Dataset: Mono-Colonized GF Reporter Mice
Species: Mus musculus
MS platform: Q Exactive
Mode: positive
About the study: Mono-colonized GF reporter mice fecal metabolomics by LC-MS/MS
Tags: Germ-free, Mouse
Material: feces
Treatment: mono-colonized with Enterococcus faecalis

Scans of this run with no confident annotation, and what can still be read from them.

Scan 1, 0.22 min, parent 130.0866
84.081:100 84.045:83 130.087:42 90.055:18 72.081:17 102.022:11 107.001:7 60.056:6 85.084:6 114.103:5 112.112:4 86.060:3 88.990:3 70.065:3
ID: Tentatively Pipecolic acid, O=C(O)C1CCCCN1 (C6H11NO2, [M+H]+). Likely class: Carboxylic acids and derivatives.
Structure candidates for C6H11NO2 [M+H]+, most likely first: Pipecolic acid, O=C(O)C1CCCCN1 60%; something else 40%
Assigned peaks: 130.087 C6H12NO2+ precursor; 90.055 C3H8NO2+ (loss of C3H4); 84.081 C5H10N+ (loss of CH2O2); 84.045 C4H6NO+ (loss of C2H6O); 72.081 C4H10N+ (loss of C2H2O2)

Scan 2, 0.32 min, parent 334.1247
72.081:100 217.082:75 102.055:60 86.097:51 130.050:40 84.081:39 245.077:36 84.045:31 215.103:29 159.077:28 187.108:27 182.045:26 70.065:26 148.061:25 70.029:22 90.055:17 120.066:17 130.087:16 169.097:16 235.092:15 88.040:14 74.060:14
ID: [M+H]+ of C12H19N3O8; a weak lead is Asp-Ala-Glu, CC(NC(=O)C(N)CC(=O)O)C(=O)NC(CCC(=O)O)C(=O)O or something close to it.
Assigned peaks: 245.077 C9H13N2O6+ (loss of C3H7NO2); 235.092 C8H15N2O6+ (loss of C4H5NO2); 217.082 C8H13N2O5+; 215.103 C9H15N2O4+; 187.108 C8H15N2O3+; 182.045 C8H8NO4+; 169.097 C8H13N2O2+; 159.077 C6H11N2O3+; 148.061 C5H10NO4+; 130.087 C6H12NO2+; 130.050 C5H8NO3+; 120.066 C4H10NO3+; 102.055 C4H8NO2+; 90.055 C3H8NO2+; 88.040 C3H6NO2+; 86.097 C5H12N+; 84.081 C5H10N+; 84.045 C4H6NO+; 74.060 C3H8NO+; 72.081 C4H10N+; 70.065 C4H8N+; 70.029 C3H4NO+

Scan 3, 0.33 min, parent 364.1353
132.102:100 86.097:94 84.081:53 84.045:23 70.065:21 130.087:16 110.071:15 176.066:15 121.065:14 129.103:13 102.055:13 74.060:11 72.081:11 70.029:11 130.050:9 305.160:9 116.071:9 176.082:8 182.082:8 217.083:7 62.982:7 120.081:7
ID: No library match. Candidate ion formulas, none certain: C13H22N3O9+ (score 0.76, explains 97%). The first would be C13H21N3O9 as [M+H]+. Under C13H22N3O9+: fragments: 217.083 C8H13N2O5+, 182.082 C9H12NO3+, 176.082 C9H10N3O+, 176.066 C5H10N3O4+, 132.102 C6H14NO2+, 130.087 C6H12NO2+, 130.050 C5H8NO3+, 129.103 C6H13N2O+, 121.065 C8H9O+, 120.081 C8H10N+, 116.071 C5H10NO2+, 110.071 C5H8N3+, 102.055 C4H8NO2+, 86.097 C5H12N+, 84.081 C5H10N+, 84.045 C4H6NO+, 74.060 C3H8NO+, 72.081 C4H10N+, 70.065 C4H8N+, 70.029 C3H4NO+.

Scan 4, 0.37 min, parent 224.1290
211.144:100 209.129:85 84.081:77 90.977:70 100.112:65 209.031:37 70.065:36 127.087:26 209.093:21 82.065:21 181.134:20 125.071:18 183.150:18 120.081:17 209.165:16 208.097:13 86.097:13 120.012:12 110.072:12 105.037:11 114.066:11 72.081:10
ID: Best ion formula, uncertain: C12H18NO3+. This scan alone may not settle the call. Some main peaks are unassigned, so the spectrum may be mixed.

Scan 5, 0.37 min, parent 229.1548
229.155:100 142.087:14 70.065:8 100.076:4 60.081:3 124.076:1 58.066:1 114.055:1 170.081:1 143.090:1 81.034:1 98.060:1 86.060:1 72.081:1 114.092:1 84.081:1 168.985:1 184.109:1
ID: Tentatively Tmap, CC(C(=O)N1CCCC1C(=O)[O-])[N+](C)(C)C (C11H21N2O3, [M]+). Likely class: Carboxylic acids and derivatives.
Structure candidates for C11H20N2O3 [M]+, most likely first: Tmap, CC(C(=O)N1CCCC1C(=O)[O-])[N+](C)(C)C 70%; something else 30%
Assigned peaks: 229.155 C11H21N2O3+ precursor; 170.081 C8H12NO3+ (loss of C3H9N); 142.087 C7H12NO2+ (loss of C4H9NO); 124.076 C7H10NO+; 114.092 C6H12NO+; 114.055 C5H8NO2+; 100.076 C5H10NO+; 98.060 C5H8NO+; 86.060 C4H8NO+; 84.081 C5H10N+; 81.034 C5H5O+; 72.081 C4H10N+; 70.065 C4H8N+; 60.081 C3H10N+; 58.066 C3H8N+

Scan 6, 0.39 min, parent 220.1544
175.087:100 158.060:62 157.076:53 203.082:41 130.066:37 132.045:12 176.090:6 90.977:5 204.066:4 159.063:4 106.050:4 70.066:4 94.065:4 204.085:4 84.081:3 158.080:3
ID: The ion is C10H22NO4+. This scan alone may not settle the call. Some main peaks are unassigned, so the spectrum may be mixed.

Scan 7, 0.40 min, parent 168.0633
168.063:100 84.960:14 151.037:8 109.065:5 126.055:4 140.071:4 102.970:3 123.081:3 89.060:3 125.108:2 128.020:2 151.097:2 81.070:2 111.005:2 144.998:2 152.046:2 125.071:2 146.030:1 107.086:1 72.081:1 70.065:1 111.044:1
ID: The ion is C6H11NNaO3+. Another ion of the same compound would help confirm this.

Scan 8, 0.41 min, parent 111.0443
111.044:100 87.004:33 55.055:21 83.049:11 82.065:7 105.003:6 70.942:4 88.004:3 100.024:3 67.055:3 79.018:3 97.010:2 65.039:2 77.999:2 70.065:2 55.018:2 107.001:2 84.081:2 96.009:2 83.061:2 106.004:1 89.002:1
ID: Ion C6H7O2+, likely [M+H]+ of C6H6O2; structure open.

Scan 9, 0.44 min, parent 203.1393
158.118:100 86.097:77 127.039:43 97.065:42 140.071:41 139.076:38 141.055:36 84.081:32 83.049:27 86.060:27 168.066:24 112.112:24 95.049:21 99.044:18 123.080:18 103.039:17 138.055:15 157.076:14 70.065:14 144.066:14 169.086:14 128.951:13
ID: Ion C9H19N2O3+, likely [M+H]+ of C9H18N2O3; structure open.
Assigned peaks: 158.118 C8H16NO2+ (loss of CH3NO); 144.066 C6H10NO3+ (loss of C3H9N); 140.071 C7H10NO2+ (loss of C2H9NO); 139.076 C8H11O2+ (loss of CH8N2O); 112.112 C7H14N+ (loss of C2H5NO3); 103.039 C4H7O3+; 99.044 C5H7O2+; 97.065 C6H9O+; 95.049 C6H7O+; 86.097 C5H12N+; 86.060 C4H8NO+; 84.081 C5H10N+; 83.049 C5H7O+; 70.065 C4H8N+

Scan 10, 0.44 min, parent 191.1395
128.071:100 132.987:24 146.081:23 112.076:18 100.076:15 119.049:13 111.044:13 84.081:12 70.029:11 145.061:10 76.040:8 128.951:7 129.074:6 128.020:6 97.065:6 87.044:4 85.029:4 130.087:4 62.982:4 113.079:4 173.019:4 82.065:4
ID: Ion C8H19N2O3+, likely [M+NH4]+ of C8H15NO3; structure open.
Assigned peaks: 146.081 C6H12NO3+ (loss of C2H7N); 128.071 C6H10NO2+ (loss of C2H9NO); 112.076 C6H10NO+ (loss of C2H9NO2); 100.076 C5H10NO+ (loss of C3H9NO2); 97.065 C6H9O+ (loss of C2H10N2O2); 87.044 C4H7O2+; 84.081 C5H10N+; 76.040 C2H6NO2+; 70.029 C3H4NO+

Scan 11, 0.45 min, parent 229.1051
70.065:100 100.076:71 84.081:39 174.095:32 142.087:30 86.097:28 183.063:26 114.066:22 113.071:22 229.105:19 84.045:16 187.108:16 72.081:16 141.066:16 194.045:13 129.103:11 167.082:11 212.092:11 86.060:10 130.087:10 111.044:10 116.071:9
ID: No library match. No confident formula. Mass differences fit C2H6O to 183.063. Small ions: 167.082 C8H11N2O2+, 114.066 C4H8N3O+, 113.071 C5H9N2O+, 111.044 C6H7O2+, 100.076 C5H10NO+, 86.097 C5H12N+, 86.060 C4H8NO+, 84.081 C5H10N+, 84.045 C4H6NO+, 72.081 C4H10N+, 70.065 C4H8N+.

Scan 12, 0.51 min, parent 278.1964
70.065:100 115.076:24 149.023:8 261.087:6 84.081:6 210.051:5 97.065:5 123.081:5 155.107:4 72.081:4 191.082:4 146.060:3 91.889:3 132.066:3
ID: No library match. Candidate ion formulas, none certain: C13H28NO5+ (score 0.54, explains 73%). Under C13H28NO5+: fragments: 115.076 C6H11O2+, 97.065 C6H9O+.

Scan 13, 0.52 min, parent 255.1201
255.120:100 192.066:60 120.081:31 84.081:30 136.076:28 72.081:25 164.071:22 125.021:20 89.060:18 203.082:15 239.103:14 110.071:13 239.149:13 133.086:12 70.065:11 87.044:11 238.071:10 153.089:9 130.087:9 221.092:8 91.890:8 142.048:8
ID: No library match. No confident formula. Small ions: 136.076 C8H10NO+, 133.086 C6H13O3+, 120.081 C8H10N+, 110.071 C5H8N3+, 89.060 C4H9O2+, 87.044 C4H7O2+, 84.081 C5H10N+, 72.081 C4H10N+, 70.065 C4H8N+.

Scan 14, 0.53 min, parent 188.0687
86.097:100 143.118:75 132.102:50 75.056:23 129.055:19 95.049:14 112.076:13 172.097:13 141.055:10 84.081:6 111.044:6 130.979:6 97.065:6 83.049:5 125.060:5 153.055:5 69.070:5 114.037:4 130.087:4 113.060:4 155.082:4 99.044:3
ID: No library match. No confident formula. Small ions: 141.055 C7H9O3+, 129.055 C6H9O3+, 125.060 C7H9O2+, 112.076 C6H10NO+, 111.044 C6H7O2+, 97.065 C6H9O+, 95.049 C6H7O+, 84.081 C5H10N+, 83.049 C5H7O+, 75.056 C2H7N2O+.

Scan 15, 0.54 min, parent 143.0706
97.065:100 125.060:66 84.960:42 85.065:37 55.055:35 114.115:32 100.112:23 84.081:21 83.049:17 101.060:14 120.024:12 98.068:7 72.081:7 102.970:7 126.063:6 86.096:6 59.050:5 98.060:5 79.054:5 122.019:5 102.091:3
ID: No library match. No confident formula. Mass differences fit H2O to 125.060, C2H2O to 101.060, CH2O2 to 97.065, C2H4O2 to 83.049. Small ions: 125.060 C7H9O2+, 101.060 C5H9O2+, 98.060 C5H8NO+, 97.065 C6H9O+, 85.065 C5H9O+, 83.049 C5H7O+, 59.050 C3H7O+, 55.055 C4H7+.

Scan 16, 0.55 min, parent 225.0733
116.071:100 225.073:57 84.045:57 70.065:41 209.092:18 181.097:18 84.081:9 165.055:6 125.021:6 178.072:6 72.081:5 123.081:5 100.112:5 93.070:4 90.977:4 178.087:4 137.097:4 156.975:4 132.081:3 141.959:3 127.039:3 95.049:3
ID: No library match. Candidate ion formulas, none certain: C7H17N2O2S2+ (score 0.19, explains 59%). Small ions: 116.071 C5H10NO2+, 84.045 C4H6NO+, 72.081 C4H10N+, 70.065 C4H8N+.

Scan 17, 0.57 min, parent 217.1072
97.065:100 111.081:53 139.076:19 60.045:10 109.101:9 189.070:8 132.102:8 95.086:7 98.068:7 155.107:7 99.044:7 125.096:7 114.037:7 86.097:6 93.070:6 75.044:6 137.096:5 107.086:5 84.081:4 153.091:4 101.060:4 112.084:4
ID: Ion C10H17O5+, likely [M+H]+ of C10H16O5; structure open.
Assigned peaks: 155.107 C9H15O2+ (loss of CH2O3); 153.091 C9H13O2+ (loss of CH2O2 + H2O); 139.076 C8H11O2+ (loss of C2H6O3); 137.096 C9H13O+ (loss of CH4O4); 125.096 C8H13O+ (loss of C2H4O4); 111.081 C7H11O+; 109.101 C8H13+; 107.086 C8H11+; 101.060 C5H9O2+; 99.044 C5H7O2+; 97.065 C6H9O+; 95.086 C7H11+; 93.070 C7H9+; 75.044 C3H7O2+

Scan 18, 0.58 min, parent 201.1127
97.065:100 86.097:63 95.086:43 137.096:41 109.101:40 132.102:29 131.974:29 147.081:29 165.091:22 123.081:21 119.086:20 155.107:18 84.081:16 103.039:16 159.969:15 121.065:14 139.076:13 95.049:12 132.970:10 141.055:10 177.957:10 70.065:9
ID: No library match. No confident formula. Mass differences fit 2 H2O to 165.091, CH2O2 to 155.107, 3 H2O to 147.081, CH2O2 + H2O to 137.096. Small ions: 141.055 C7H9O3+, 137.096 C9H13O+, 132.102 C6H14NO2+, 109.101 C8H13+, 103.039 C4H7O3+, 97.065 C6H9O+, 95.086 C7H11+, 95.049 C6H7O+, 84.081 C5H10N+, 70.065 C4H8N+.

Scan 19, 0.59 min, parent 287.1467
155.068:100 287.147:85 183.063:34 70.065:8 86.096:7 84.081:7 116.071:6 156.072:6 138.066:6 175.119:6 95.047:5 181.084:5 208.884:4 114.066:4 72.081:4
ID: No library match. No confident formula. Small ions: 116.071 C5H10NO2+, 86.096 C5H12N+, 84.081 C5H10N+, 70.065 C4H8N+.

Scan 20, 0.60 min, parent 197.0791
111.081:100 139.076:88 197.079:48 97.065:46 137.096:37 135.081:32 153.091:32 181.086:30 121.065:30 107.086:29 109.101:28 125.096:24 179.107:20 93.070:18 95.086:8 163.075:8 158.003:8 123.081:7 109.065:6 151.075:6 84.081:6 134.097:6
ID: Best ion formula, uncertain: C8H14NaO4+. The call may need more than this one scan.
Assigned peaks: 197.079 C8H14NaO4+ precursor; 139.076 C8H11O2+ (loss of H3NaO2); 121.065 C8H9O+ (loss of H5NaO3); 111.081 C7H11O+ (loss of CH3NaO3); 109.065 C7H9O+ (loss of CH5NaO3); 97.065 C6H9O+; 95.086 C7H11+; 93.070 C7H9+

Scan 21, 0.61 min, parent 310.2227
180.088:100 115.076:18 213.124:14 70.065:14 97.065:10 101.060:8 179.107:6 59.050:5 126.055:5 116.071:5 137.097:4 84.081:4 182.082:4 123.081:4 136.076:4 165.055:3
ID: Best ion formula, uncertain: C14H32NO6+. This scan alone may not settle the call.

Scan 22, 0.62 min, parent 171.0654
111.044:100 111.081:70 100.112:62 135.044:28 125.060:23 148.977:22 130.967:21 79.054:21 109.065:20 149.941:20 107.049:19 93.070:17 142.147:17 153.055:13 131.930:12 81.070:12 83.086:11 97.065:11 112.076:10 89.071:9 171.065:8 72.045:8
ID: Ion C8H11O4+, likely [M+H]+ of C8H10O4; structure open.
Structure candidates for C8H10O4 [M+H]+, most likely first: 3,4-dihydroxyphenylglycol, OCC(O)c1ccc(O)c(O)c1 7%; 1,6-Dihydroxy-4-methylcyclohexa-2,4-diene-1-carboxylic acid, CC1=CC(O)C(O)(C(=O)O)C=C1 4%; something else 89%
Assigned peaks: 171.065 C8H11O4+ precursor; 153.055 C8H9O3+ (loss of H2O); 135.044 C8H7O2+ (loss of 2 H2O); 125.060 C7H9O2+ (loss of CH2O2); 111.044 C6H7O2+ (loss of C2H4O2); 109.065 C7H9O+ (loss of CH2O3); 107.049 C7H7O+ (loss of CH2O2 + H2O); 97.065 C6H9O+ (loss of C2H2O3); 93.070 C7H9+ (loss of CH2O4); 83.086 C6H11+ (loss of C2O4); 81.070 C6H9+ (loss of C2H2O4); 79.054 C6H7+ (loss of C2H4O4)
